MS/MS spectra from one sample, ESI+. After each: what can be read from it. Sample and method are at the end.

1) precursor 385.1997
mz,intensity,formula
55.0543,16,C4H7+
83.0879,11,
95.0798,11,
109.0981,9,
187.0722,14,
189.0921,7,C12H13O2+
201.0479,16,
203.0663,18,
217.0773,7,
228.0343,8,
231.0660,24,C13H11O4+
231.1282,13,
232.0736,16,
233.0779,10,C13H13O4+
246.0903,7,
247.0993,30,
261.0744,94,C14H13O5+
275.0912,100,C15H15O5+
285.1273,15,C21H17O+
287.1130,15,
301.1301,17,
303.1227,51,C17H19O5+ (loss of C6H10)
Result: Ion formula probably C23H29O5+. This scan alone may not settle the call. Eluted at 1663 s.

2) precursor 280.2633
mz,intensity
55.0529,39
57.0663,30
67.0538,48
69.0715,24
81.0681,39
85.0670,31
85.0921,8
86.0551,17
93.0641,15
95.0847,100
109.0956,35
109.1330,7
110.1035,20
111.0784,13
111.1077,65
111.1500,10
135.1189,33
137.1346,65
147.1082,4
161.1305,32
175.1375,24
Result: Composition C18H34NO+; not identified further. Much of the strong signal is not assigned to this ion. Eluted at 1690 s.

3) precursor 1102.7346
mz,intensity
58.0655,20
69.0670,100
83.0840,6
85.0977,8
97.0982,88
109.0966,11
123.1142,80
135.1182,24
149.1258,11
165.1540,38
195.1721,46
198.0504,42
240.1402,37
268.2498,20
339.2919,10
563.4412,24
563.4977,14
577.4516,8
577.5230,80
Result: Low-mass fragments fit 135.1182 C10H15+, 83.0840 C6H11+, 58.0655 C3H8N+. Eluted at 1672 s.

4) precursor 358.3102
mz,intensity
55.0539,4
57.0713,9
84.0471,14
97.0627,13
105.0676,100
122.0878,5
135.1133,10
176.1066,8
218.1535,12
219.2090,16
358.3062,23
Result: Ion formula probably C24H40NO+. Much of the strong signal is not assigned to this ion. Eluted at 1735 s.

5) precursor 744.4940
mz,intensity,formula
83.0836,56,C6H11+
84.0814,25,C5H10N+
85.0988,74,
95.0824,26,
97.0953,15,
100.0404,100,C4H6NO2+
102.0971,80,
123.1139,29,
135.1176,13,C10H15+
142.0480,13,
162.0529,6,
162.9061,7,
165.0994,17,
190.0521,13,
197.0621,29,
201.1188,18,
237.2207,11,C16H29O+
245.1104,8,
318.1314,8,
320.2791,16,
338.3088,17,C21H40NO2+
500.2515,8,C25H34N5O6+
Result: Likely Nocardichelin A, CCCCCCCCCCCCCC=CC(=O)N(O)CCCCCNC(=O)CCC(=O)N(O)CCCCCNC(=O)C1COC(c2ccccc2O)=N1 or a close isomer (C40H65N5O8, [M+H]+). Eluted at 1703 s.
Structure candidates for C40H65N5O8 [M+H]+, most likely first: Nocardichelin A, CCCCCCCCCCCCCC=CC(=O)N(O)CCCCCNC(=O)CCC(=O)N(O)CCCCCNC(=O)C1COC(c2ccccc2O)=N1 83%; something else 17%

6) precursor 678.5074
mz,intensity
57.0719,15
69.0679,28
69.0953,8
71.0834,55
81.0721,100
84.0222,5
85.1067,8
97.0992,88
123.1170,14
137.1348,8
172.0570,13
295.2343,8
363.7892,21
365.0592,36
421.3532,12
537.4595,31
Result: Ion formula probably C36H73NO8P+. Eluted at 1687 s.

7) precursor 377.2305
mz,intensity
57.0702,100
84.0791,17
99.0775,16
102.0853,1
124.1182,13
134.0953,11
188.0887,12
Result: Low-mass fragments fit 84.0791 C5H10N+, 57.0702 C4H9+. Eluted at 1721 s.

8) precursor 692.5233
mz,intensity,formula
57.0707,100,C4H9+
69.0680,51,C5H9+
71.0845,27,C5H11+
71.9862,5,
81.0700,38,C6H9+
83.0846,23,C6H11+
85.0664,39,C5H9O+
95.0844,68,C7H11+
97.0974,10,
98.1022,10,
99.1167,26,C7H15+
109.1013,53,C8H13+
113.1339,19,C8H17+
150.0271,7,
151.1495,10,C11H19+
235.2455,27,
282.2685,10,
299.2496,10,
519.3299,10,
551.4961,10,
596.9411,7,
628.0829,7,
Result: Probably PE 32:0, C37H74NO8P, as [M+H]+. Eluted at 1694 s.

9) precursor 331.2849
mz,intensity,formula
57.0704,100,C4H9+
58.0376,10,
81.0679,28,C6H9+
83.0839,9,C6H11+
85.0981,20,
109.0953,14,
114.0899,6,
228.1589,6,
239.0854,19,
Result: Ion formula probably C19H39O4+. Eluted at 1712 s.

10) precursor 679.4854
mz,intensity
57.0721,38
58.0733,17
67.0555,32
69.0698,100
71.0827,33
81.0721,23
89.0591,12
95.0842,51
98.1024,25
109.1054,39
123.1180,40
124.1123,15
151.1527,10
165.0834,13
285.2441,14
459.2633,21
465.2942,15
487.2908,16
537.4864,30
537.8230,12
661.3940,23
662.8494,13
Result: Low-mass fragments fit 123.1180 C9H15+, 89.0591 C4H9O2+, 69.0698 C5H9+, 67.0555 C5H7+. Eluted at 1730 s.

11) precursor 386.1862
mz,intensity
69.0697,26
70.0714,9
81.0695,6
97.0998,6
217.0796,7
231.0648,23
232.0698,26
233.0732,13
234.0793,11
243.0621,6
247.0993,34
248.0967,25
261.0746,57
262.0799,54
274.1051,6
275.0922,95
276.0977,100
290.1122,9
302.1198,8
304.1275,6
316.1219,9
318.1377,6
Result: Low-mass fragments fit 97.0998 C7H13+, 69.0697 C5H9+. Eluted at 1670 s.

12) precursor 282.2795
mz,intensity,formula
55.0182,71,C3H3O+
55.0556,97,C4H7+
55.0836,21,
57.0685,95,C4H9+
58.0643,19,C3H8N+
67.0522,31,
69.0661,44,
72.0401,20,
93.0685,18,C7H9+
95.0824,63,
97.0649,14,C6H9O+
97.0983,100,
107.0833,34,
111.0831,34,
114.0872,10,
121.0948,5,
128.1447,27,C8H18N+
135.1116,48,
149.1333,41,C11H17+
184.2061,17,C12H26N+ (loss of C6H10O)
Result: C18H36NO+; most likely C18H35NO as [M+H]+. No structure assigned. Eluted at 1731 s.

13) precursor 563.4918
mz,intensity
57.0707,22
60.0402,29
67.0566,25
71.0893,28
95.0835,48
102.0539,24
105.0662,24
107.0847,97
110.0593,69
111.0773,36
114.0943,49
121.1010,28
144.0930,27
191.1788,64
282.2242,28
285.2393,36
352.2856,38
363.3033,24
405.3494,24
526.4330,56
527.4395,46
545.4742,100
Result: Low-mass fragments fit 102.0539 C4H8NO2+, 57.0707 C4H9+. Eluted at 1733 s.

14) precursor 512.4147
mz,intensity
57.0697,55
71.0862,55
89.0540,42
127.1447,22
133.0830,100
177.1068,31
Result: Ion formula probably C26H58NO8+. Much of the strong signal is not assigned to this ion. Eluted at 1664 s.

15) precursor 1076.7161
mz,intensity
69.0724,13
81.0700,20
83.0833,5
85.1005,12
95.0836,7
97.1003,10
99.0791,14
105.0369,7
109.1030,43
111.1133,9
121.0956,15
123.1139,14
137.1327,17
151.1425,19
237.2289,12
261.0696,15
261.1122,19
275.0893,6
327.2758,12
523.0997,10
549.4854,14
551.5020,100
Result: Low-mass fragments fit 121.0956 C4H13N2O2+, 97.1003 C7H13+, 85.1005 C6H13+. Eluted at 1669 s.

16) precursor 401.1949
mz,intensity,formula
69.0686,54,C5H9+
83.0135,14,C4H3O2+
83.0865,18,C6H11+
109.0669,14,
109.1020,10,C8H13+
215.0711,24,C13H11O3+
220.0736,16,
235.0688,16,
245.0788,15,C14H13O4+
249.0756,16,C13H13O5+
259.0728,19,
271.0890,10,
277.0692,42,C14H13O6+
291.0849,100,C15H15O6+
298.0663,30,
299.0950,18,
311.1203,34,
313.1121,22,
319.1181,25,C17H19O6+ (loss of C6H10)
326.1213,16,
332.1231,12,
333.1388,23,
Result: Ion formula probably C23H29O6+. Eluted at 1679 s.

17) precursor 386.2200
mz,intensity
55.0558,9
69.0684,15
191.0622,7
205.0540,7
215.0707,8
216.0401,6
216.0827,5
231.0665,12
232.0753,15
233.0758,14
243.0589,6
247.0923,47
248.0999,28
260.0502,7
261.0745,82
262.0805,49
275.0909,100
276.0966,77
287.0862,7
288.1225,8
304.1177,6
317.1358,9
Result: Low-mass fragments fit 69.0684 C5H9+, 55.0558 C4H7+. Eluted at 1669 s.

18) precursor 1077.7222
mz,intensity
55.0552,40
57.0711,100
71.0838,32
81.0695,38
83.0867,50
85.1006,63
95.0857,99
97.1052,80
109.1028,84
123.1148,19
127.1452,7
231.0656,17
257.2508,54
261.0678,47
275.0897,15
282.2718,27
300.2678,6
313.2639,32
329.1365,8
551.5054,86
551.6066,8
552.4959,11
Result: Low-mass fragments fit 109.1028 C8H13+, 85.1006 C6H13+, 83.0867 C6H11+, 71.0838 C5H11+, 57.0711 C4H9+, 55.0552 C4H7+. Eluted at 1671 s.

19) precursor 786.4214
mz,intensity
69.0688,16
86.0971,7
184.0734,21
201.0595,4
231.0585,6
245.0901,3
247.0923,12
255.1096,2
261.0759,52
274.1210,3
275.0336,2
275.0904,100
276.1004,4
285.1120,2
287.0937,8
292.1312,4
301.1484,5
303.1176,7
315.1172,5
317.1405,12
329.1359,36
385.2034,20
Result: Low-mass fragments fit 86.0971 C5H12N+, 69.0688 C5H9+. Eluted at 1668 s.

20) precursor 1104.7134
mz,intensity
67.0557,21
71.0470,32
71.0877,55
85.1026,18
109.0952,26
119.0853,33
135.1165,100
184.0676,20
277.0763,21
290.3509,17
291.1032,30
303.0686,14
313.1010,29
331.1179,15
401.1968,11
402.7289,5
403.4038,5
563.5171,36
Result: Low-mass fragments fit 85.1026 C6H13+, 67.0557 C5H7+. Eluted at 1686 s.

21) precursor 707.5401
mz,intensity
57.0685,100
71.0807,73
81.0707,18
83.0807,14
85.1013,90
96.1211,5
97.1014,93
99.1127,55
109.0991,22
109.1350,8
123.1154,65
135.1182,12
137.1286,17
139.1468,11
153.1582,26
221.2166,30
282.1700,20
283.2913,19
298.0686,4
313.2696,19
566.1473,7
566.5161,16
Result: Losses from the precursor: C2H8NO4P to 566.5161. Low-mass fragments fit 139.1468 C10H19+, 135.1182 C10H15+, 97.1014 C7H13+, 85.1013 C6H13+, 81.0707 C6H9+, 57.0685 C4H9+. Eluted at 1738 s.

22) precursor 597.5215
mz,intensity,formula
59.0491,10,C3H7O+
69.0699,22,C5H9+
70.0667,86,C4H8N+
83.0869,2,
87.0907,7,C4H11N2+
88.0771,7,C4H10NO+
95.0791,16,
109.1089,2,
111.1166,20,C8H15+
115.0861,100,C5H11N2O+
116.9501,6,
122.0986,6,
127.1447,8,
149.1349,9,
179.1758,15,
273.1438,13,C12H21N2O5+
305.2513,12,
323.2638,3,
324.2579,32,
342.2611,5,C19H36NO4+
529.4620,2,
Result: C35H69N2O5+; most likely C35H68N2O5 as [M+H]+. No structure assigned. Likely class: Carboxylic acids and derivatives. This scan alone may not settle the call. Eluted at 1714 s.
Structure candidates for C35H68N2O5 [M+H]+, most likely first: 5-amino-2-(7-icosanoyloxydecanoylamino)pentanoic acid, CCCCCCCCCCCCCCCCCCCC(=O)OC(CCC)CCCCCC(=O)NC(CCCN)C(=O)O 17%; 5-amino-2-(9-undecanoyloxynonadecanoylamino)pentanoic acid, CCCCCCCCCCC(=O)OC(CCCCCCCCCC)CCCCCCCC(=O)NC(CCCN)C(=O)O 8%; 5-amino-2-(9-decanoyloxyicosanoylamino)pentanoic acid, CCCCCCCCCCCC(CCCCCCCC(=O)NC(CCCN)C(=O)O)OC(=O)CCCCCCCCC 8%; CCCCCCCCCCCCCCC(=O)OC(CCCCCCC)CCCCCCC(=O)NC(CCCN)C(=O)O 8%; 5-amino-2-(9-dodecanoyloxyoctadecanoylamino)pentanoic acid, CCCCCCCCCCCC(=O)OC(CCCCCCCCC)CCCCCCCC(=O)NC(CCCN)C(=O)O 6%; something else 53%

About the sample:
Organism: Streptomyces sp.
Instrument: 6530A Q-TOF LC/MS
Study design: Extracts of environmental Streptomyces and Nocardia actinobacterial isolates from Mexico were profiled by LC-MS/MS for natural products discovery. The design is a survey of isolates without treatment groups.
Latitude and longitude as deposited: 18.06 N, 89.48 W
Strain: KL118A
Study: Mexican Actinobacterial Isolates
Keywords: Streptomyces, Nocardia, Natural products
